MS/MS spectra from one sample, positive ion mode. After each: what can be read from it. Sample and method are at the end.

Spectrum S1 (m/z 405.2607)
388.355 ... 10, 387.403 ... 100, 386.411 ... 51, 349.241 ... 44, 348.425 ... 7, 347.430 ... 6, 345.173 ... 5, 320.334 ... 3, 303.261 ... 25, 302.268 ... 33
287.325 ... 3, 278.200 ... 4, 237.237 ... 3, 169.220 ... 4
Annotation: Composition C22H38NaO5+; not identified further. Another ion of the same compound would help confirm this. Eluted at 926 s.

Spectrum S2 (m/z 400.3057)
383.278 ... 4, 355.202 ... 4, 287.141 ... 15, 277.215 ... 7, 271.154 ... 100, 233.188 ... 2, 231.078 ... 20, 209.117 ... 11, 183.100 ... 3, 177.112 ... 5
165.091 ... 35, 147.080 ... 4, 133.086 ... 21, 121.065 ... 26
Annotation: [M+NH4]+ of C22H38O5, probably Triton X-45(n=4), CC(C)(C)CC(C)(C)c1ccc(OCCOCCOCCOCCO)cc1. Confidence 0.73. Eluted at 928 s.
Ranked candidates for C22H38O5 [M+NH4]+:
  Triton X-45(n=4), CC(C)(C)CC(C)(C)c1ccc(OCCOCCOCCOCCO)cc1: 0.73
  CCCCCC(C)(C)c1ccc(OCCOCCOCCOCCO)cc1: 0.04
  not listed: 0.23
Peak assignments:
  271.154: C14H23O5+ (piece *c1ccc(OCCOCCOCCOCCO)cc1)
  209.117: C12H17O3+
  165.091: C10H13O2+
  121.065: C8H9O+

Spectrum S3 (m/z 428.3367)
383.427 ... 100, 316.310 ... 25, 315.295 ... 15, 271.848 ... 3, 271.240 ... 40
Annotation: Composition C24H46NO5+; not identified further. This scan alone may not settle the call. Much of the strong signal is not assigned to this ion. Eluted at 929 s.

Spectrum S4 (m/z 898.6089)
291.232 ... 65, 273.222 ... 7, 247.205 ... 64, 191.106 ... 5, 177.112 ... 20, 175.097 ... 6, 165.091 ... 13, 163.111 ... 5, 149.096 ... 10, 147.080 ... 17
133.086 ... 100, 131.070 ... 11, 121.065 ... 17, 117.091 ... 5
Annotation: [M+NH4]+ of C45H84O16; a weak lead is CCCCCCCCCc1ccc(OCCOCCOCCOCCOCCOCCOCCOCCOCCOCCOCCOCCOCCOCCOCCO)cc1 or something close to it. Confidence 0.52. Eluted at 932 s.
Ranked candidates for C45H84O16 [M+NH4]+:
  CCCCCCCCCc1ccc(OCCOCCOCCOCCOCCOCCOCCOCCOCCOCCOCCOCCOCCOCCOCCO)cc1: 0.25
  CCCCCC(C)(CC)c1ccc(OCCOCCOCCOCCOCCOCCOCCOCCOCCOCCOCCOCCOCCOCCOCCO)cc1: 0.04
  not listed: 0.71
Peak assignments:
  291.232: C19H31O2+
  273.222: C19H29O+
  247.205: C17H27O+
  191.106: C12H15O2+
  177.112: C8H17O4+
  175.097: C8H15O4+
  165.091: C10H13O2+
  163.111: C11H15O+
  149.096: C10H13O+
  147.080: C10H11O+
  133.086: C6H13O3+
  131.070: C6H11O3+
  121.065: C8H9O+
  117.091: C6H13O2+

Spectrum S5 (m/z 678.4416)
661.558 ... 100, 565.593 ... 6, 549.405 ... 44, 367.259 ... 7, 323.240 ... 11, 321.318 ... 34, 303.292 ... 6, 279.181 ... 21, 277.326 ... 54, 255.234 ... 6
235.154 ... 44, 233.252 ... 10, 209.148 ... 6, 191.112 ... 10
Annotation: Composition C34H64NO12+; not identified further. This scan alone may not settle the call. Much of the strong signal is not assigned to this ion. Eluted at 940 s.

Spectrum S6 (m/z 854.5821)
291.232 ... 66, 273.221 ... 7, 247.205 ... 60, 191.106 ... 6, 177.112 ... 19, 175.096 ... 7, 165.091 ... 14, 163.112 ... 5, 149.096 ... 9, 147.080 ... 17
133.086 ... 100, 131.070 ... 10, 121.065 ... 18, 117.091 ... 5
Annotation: [M+NH4]+ of C43H80O15; a weak lead is CCCCCCCCCc1ccc(OCCOCCOCCOCCOCCOCCOCCOCCOCCOCCOCCOCCOCCOCCO)cc1 or something close to it. Confidence 0.52. Eluted at 943 s.
Ranked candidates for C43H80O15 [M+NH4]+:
  CCCCCCCCCc1ccc(OCCOCCOCCOCCOCCOCCOCCOCCOCCOCCOCCOCCOCCOCCO)cc1: 0.23
  CCC(C)CCC(CC)c1ccc(OCCOCCOCCOCCOCCOCCOCCOCCOCCOCCOCCOCCOCCOCCO)cc1: 0.04
  CCCCCCC(C)(C)c1ccc(OCCOCCOCCOCCOCCOCCOCCOCCOCCOCCOCCOCCOCCOCCO)cc1: 0.03
  not listed: 0.70
Peak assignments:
  291.232: C19H31O2+
  273.221: C19H29O+
  247.205: C17H27O+
  191.106: C12H15O2+
  177.112: C8H17O4+
  175.096: C8H15O4+
  165.091: C10H13O2+
  163.112: C11H15O+
  149.096: C10H13O+
  147.080: C10H11O+
  133.086: C6H13O3+
  131.070: C6H11O3+
  121.065: C8H9O+
  117.091: C6H13O2+

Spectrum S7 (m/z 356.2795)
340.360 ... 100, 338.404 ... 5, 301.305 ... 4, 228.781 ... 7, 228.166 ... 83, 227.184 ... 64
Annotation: Ion formula probably C20H38NO4+. This scan alone may not settle the call. Much of the strong signal is not assigned to this ion. Eluted at 945 s.

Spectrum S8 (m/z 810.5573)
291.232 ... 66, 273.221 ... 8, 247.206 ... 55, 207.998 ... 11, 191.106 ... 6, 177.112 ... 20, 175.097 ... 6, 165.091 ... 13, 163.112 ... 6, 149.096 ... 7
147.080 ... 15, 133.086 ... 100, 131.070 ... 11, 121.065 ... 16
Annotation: [M+NH4]+ of C41H76O14; a weak lead is CCCCCCCCCc1ccc(OCCOCCOCCOCCOCCOCCOCCOCCOCCOCCOCCOCCOCCO)cc1 or something close to it. Confidence 0.53. Eluted at 954 s.
Ranked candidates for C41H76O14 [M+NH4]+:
  CCCCCCCCCc1ccc(OCCOCCOCCOCCOCCOCCOCCOCCOCCOCCOCCOCCOCCO)cc1: 0.38
  CCC(C)CCC(CC)c1ccc(OCCOCCOCCOCCOCCOCCOCCOCCOCCOCCOCCOCCOCCO)cc1: 0.06
  CCCCCCC(C)(C)c1ccc(OCCOCCOCCOCCOCCOCCOCCOCCOCCOCCOCCOCCOCCO)cc1: 0.05
  CCCCCC(C)(CC)c1ccc(OCCOCCOCCOCCOCCOCCOCCOCCOCCOCCOCCOCCOCCO)cc1: 0.04
  not listed: 0.47
Peak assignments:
  291.232: C19H31O2+
  273.221: C19H29O+
  247.206: C17H27O+
  191.106: C12H15O2+
  177.112: C8H17O4+
  175.097: C8H15O4+
  165.091: C10H13O2+
  163.112: C11H15O+
  149.096: C10H13O+
  147.080: C10H11O+
  133.086: C6H13O3+
  131.070: C6H11O3+
  121.065: C8H9O+

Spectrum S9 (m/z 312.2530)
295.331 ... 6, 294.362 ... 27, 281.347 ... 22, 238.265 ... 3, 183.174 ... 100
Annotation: Ion formula probably C18H34NO3+. Confidence 0.51. Eluted at 956 s.
Peak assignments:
  183.174: C12H23O+

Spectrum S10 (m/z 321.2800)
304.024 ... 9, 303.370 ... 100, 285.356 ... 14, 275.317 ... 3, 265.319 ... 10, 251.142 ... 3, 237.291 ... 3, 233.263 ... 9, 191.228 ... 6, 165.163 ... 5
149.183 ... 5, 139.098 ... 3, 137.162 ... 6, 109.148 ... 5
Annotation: Ion formula probably C21H37O2+. This scan alone may not settle the call. Much of the strong signal is not assigned to this ion. Eluted at 962 s.

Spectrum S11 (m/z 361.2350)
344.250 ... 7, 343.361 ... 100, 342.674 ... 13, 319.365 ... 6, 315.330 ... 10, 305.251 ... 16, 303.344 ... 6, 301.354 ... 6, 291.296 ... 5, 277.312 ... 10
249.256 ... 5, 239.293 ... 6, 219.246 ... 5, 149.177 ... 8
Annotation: Ion formula probably C20H34NaO4+. Another ion of the same compound would help confirm this. Eluted at 964 s.

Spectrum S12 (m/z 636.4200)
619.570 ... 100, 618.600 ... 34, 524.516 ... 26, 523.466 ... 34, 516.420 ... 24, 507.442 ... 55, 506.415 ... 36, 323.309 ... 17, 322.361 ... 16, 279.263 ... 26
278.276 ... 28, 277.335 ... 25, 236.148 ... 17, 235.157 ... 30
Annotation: Ion formula probably C32H60NO11+. The selected precursor is its M+2 isotope peak. Eluted at 966 s.

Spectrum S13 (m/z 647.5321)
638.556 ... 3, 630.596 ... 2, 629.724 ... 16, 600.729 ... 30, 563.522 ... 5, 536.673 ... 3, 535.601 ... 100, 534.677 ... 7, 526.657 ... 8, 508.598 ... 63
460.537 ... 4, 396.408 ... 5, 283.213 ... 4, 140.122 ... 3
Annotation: Reads as inorganic or metal-containing ion. Confidence 0.80. Eluted at 972 s.

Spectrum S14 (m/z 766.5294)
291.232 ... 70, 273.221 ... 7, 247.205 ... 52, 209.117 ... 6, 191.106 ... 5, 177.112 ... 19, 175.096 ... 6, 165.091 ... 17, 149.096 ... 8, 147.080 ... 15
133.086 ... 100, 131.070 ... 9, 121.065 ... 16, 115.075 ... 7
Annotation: [M+NH4]+ of C39H72O13; a weak lead is CCCCCCCCCc1ccc(OCCOCCOCCOCCOCCOCCOCCOCCOCCOCCOCCOCCO)cc1 or something close to it. Confidence 0.53. Eluted at 974 s.
Ranked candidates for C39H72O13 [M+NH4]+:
  CCCCCCCCCc1ccc(OCCOCCOCCOCCOCCOCCOCCOCCOCCOCCOCCOCCO)cc1: 0.36
  CCC(C)CCC(CC)c1ccc(OCCOCCOCCOCCOCCOCCOCCOCCOCCOCCOCCOCCO)cc1: 0.04
  CCCCCCC(C)(C)c1ccc(OCCOCCOCCOCCOCCOCCOCCOCCOCCOCCOCCOCCO)cc1: 0.03
  not listed: 0.57
Peak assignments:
  291.232: C19H31O2+
  273.221: C19H29O+
  247.205: C17H27O+
  209.117: C12H17O3+
  191.106: C12H15O2+
  177.112: C8H17O4+
  175.096: C8H15O4+
  165.091: C10H13O2+
  149.096: C10H13O+
  147.080: C10H11O+
  133.086: C6H13O3+
  131.070: C6H11O3+
  121.065: C8H9O+
  115.075: C6H11O2+

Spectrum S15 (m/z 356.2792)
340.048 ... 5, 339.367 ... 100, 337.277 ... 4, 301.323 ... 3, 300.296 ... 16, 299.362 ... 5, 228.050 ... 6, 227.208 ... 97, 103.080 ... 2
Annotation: Ion formula probably C20H38NO4+. This scan alone may not settle the call. Much of the strong signal is not assigned to this ion. Eluted at 975 s.

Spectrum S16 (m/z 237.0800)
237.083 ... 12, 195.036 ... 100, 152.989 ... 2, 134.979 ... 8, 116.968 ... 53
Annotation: Reads as calcium adduct ion (CaC8H21O3S+). Confidence 0.93. Eluted at 975 s.

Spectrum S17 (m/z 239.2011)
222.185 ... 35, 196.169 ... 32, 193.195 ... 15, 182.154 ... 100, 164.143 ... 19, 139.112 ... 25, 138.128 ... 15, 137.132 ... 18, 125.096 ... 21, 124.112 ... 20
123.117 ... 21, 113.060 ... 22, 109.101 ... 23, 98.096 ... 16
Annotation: Ion C15H27O2+, likely [M+H]+ of C15H26O2; structure open. Eluted at 977 s.

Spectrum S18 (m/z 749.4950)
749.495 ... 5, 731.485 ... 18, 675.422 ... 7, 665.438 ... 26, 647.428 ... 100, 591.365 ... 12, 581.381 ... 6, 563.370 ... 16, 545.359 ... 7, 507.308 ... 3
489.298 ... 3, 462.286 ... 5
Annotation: Candidate ion formulas, none certain: C46H69O8+ (score 0.70, explains 93%); C41H69N2O10+ (score 0.25, explains 100%). Top candidate: [M+H]+ of C46H68O8. Under C46H69O8+: fragments: 731.485 C46H67O7+, 675.422 C42H59O7+, 665.438 C41H61O7+, 647.428 C41H59O6+, 591.365 C37H51O6+, 581.381 C36H53O6+, 563.370 C36H51O5+, 545.359 C36H49O4+. Losses from the precursor: H2O to 731.485. Eluted at 979 s.

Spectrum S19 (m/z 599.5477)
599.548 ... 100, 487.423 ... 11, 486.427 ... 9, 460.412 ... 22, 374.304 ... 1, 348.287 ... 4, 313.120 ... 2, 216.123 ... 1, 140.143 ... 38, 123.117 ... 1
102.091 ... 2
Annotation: Ion C35H67N8+, likely [M+H]+ of C35H66N8; structure open. Likely class: Organonitrogen compounds. Confidence 0.88. Eluted at 983 s.
Ranked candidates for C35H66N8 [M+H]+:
  CC(C)(C)CC(C)(C)Nc1nc2nc(n1)N(C1CC(C)(C)NC(C)(C)C1)CCCCCCN2C1CC(C)(C)NC(C)(C)C1: 0.25
  Cc1nc(NC2CCCCC2)nc(N(CCCCCCN(C)C2CC(C)(C)NC(C)(C)C2)C2CC(C)(C)NC(C)(C)C2)n1: 0.06
  not listed: 0.69
Peak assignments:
  599.548: C35H67N8+ precursor
  487.423: C27H51N8+
  486.427: C28H52N7+
  460.412: C26H50N7+
  348.287: C18H34N7+
  140.143: C9H18N+

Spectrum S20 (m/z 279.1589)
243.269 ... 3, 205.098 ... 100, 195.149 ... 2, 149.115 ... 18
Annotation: Composition C16H23O4+; not identified further. This scan alone may not settle the call. Much of the strong signal is not assigned to this ion. Eluted at 986 s.

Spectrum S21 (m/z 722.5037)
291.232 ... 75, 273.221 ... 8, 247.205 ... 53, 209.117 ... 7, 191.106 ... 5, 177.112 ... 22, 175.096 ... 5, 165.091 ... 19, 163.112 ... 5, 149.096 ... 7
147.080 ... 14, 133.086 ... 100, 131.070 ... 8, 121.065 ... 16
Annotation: [M+NH4]+ of C37H68O12; a weak lead is CCCCCCCCCc1ccc(OCCOCCOCCOCCOCCOCCOCCOCCOCCOCCOCCO)cc1 or something close to it. Confidence 0.53. Eluted at 986 s.
Ranked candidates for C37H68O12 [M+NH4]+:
  CCCCCCCCCc1ccc(OCCOCCOCCOCCOCCOCCOCCOCCOCCOCCOCCO)cc1: 0.39
  CCCCCCC(C)(C)c1ccc(OCCOCCOCCOCCOCCOCCOCCOCCOCCOCCOCCO)cc1: 0.05
  CCC(C)CCC(CC)c1ccc(OCCOCCOCCOCCOCCOCCOCCOCCOCCOCCOCCO)cc1: 0.05
  CCCCCC(C)(CC)c1ccc(OCCOCCOCCOCCOCCOCCOCCOCCOCCOCCOCCO)cc1: 0.04
  not listed: 0.47
Peak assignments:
  291.232: C19H31O2+
  273.221: C19H29O+
  247.205: C17H27O+
  209.117: C12H17O3+
  191.106: C12H15O2+
  177.112: C8H17O4+
  175.096: C8H15O4+
  165.091: C10H13O2+
  163.112: C11H15O+
  149.096: C10H13O+
  147.080: C10H11O+
  133.086: C6H13O3+
  131.070: C6H11O3+
  121.065: C8H9O+

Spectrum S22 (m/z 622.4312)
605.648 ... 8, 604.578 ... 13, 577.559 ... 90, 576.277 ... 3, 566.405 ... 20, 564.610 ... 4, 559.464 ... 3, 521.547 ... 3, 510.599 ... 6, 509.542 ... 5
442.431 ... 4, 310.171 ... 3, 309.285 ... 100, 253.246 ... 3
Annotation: Composition C35H60NO8+; not identified further. This scan alone may not settle the call. Much of the strong signal is not assigned to this ion. Eluted at 1001 s.

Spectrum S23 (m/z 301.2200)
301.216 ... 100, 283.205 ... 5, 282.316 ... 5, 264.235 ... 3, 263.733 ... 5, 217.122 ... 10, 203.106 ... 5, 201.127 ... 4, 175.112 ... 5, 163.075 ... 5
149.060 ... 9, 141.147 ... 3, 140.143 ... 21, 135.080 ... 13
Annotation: No confident match or formula. Eluted at 1002 s.

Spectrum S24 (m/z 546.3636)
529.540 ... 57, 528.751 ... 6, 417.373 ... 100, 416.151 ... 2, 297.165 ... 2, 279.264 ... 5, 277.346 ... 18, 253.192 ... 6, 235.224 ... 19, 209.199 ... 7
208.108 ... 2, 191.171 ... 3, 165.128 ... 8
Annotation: Composition C28H52NO9+; not identified further. This scan alone may not settle the call. Much of the strong signal is not assigned to this ion. Eluted at 1003 s.

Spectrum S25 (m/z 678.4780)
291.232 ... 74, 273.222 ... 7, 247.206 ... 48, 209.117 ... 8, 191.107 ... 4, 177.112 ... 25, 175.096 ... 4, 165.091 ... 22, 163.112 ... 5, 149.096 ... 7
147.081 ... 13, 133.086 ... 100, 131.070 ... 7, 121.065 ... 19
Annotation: [M+NH4]+ of C35H64O11; a weak lead is CCCCCCCCCc1ccc(OCCOCCOCCOCCOCCOCCOCCOCCOCCOCCO)cc1 or something close to it. Confidence 0.53. Eluted at 1004 s.
Ranked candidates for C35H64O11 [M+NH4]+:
  CCCCCCCCCc1ccc(OCCOCCOCCOCCOCCOCCOCCOCCOCCOCCO)cc1: 0.34
  CC(C)CC(C)CC(C)c1ccc(OCCOCCOCCOCCOCCOCCOCCOCCOCCOCCO)cc1: 0.06
  CCC(C)CCC(CC)c1ccc(OCCOCCOCCOCCOCCOCCOCCOCCOCCOCCO)cc1: 0.06
  CCCCCCC(C)(C)c1ccc(OCCOCCOCCOCCOCCOCCOCCOCCOCCOCCO)cc1: 0.04
  CC(C)CCCCCCc1ccc(OCCOCCOCCOCCOCCOCCOCCOCCOCCOCCO)cc1: 0.03
  not listed: 0.47
Peak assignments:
  291.232: C19H31O2+
  273.222: C19H29O+
  247.206: C17H27O+
  209.117: C12H17O3+
  191.107: C12H15O2+
  177.112: C8H17O4+
  175.096: C8H15O4+
  165.091: C10H13O2+
  163.112: C11H15O+
  149.096: C10H13O+
  147.081: C10H11O+
  133.086: C6H13O3+
  131.070: C6H11O3+
  121.065: C8H9O+

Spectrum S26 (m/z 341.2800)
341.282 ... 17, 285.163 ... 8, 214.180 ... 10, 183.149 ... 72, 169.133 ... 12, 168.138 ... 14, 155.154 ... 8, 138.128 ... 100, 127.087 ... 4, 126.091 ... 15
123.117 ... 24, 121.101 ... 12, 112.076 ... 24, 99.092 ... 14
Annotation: Ion formula probably C19H37N2O3+. Confidence 0.63. Eluted at 1007 s.
Peak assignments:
  341.282: C19H37N2O3+ precursor
  214.180: C12H24NO2+
  183.149: C10H19N2O+
  169.133: C9H17N2O+
  168.138: C10H18NO+
  155.154: C9H19N2+
  138.128: C9H16N+
  127.087: C6H11N2O+
  126.091: C7H12NO+
  123.117: C9H15+
  121.101: C9H13+
  112.076: C6H10NO+
  99.092: C5H11N2+

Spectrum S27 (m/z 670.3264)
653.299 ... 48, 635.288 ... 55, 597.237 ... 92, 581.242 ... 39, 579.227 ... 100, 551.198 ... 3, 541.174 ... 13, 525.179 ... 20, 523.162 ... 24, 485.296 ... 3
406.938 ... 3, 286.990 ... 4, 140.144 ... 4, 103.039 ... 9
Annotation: Losses from the precursor: NH3 to 653.299, H2O + NH3 to 635.288. Fragments with one fitting formula: 103.039 C4H7O3+. Eluted at 1008 s.

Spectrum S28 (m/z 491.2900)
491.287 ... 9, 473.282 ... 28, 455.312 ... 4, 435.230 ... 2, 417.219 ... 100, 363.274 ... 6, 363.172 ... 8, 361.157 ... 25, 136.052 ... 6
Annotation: Candidate ion formulas, none certain: C30H39N2O4+ (score 0.90, explains 88%). Top candidate: [M+H]+ of C30H38N2O4. Under C30H39N2O4+: assigned ions: 473.282 C30H37N2O3+, 417.219 C26H29N2O3+, 361.157 C22H21N2O3+. Losses from the precursor: H2O to 473.282. Eluted at 1010 s.

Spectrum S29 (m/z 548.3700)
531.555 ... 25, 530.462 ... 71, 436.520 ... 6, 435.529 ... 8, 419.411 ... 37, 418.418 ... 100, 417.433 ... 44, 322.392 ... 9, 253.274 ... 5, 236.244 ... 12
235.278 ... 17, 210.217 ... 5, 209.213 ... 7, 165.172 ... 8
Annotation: Ion formula probably C28H55NO7P+. This scan alone may not settle the call. Much of the strong signal is not assigned to this ion. Eluted at 1018 s.

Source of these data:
Organism: Homo sapiens
Acquired on: LTQ Orbitrap Velos
Preparation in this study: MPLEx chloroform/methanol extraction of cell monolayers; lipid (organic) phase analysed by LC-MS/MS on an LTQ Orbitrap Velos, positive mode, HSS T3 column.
This injection: treatment: icMERS-CoV infection; method: lipidomics LC-MS/MS positive mode, HSS T3 column, LTQ Orbitrap Velos; time: 48 h; material: primary human airway epithelial cells
Data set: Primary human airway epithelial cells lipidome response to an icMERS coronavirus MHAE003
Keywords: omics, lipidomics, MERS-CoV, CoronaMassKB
